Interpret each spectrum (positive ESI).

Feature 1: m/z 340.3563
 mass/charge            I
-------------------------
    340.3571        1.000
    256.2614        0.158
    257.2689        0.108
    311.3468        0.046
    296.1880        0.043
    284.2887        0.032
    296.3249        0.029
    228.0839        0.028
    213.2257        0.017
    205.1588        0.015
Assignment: Tentative composition C22H46NO+. RT = 586 s

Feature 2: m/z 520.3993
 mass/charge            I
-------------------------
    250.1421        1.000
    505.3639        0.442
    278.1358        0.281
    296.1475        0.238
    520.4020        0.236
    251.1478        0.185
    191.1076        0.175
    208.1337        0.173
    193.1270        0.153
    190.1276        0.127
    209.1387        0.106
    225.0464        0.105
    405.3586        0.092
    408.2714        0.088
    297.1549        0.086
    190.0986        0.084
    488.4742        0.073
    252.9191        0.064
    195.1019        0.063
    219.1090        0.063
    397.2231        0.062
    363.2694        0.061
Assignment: Tentative composition C31H54NO5+. RT = 579 s

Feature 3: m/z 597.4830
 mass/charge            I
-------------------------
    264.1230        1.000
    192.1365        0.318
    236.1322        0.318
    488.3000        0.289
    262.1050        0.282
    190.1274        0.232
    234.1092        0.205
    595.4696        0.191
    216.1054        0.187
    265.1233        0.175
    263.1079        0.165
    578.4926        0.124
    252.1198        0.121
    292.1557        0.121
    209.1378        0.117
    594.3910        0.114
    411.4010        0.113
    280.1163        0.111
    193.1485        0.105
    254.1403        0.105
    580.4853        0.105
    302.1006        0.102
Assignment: Tentative composition C34H65N2O6+. Another ion of the same compound would help confirm this. RT = 587 s

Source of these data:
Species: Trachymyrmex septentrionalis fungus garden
MS platform: maXis
Sample: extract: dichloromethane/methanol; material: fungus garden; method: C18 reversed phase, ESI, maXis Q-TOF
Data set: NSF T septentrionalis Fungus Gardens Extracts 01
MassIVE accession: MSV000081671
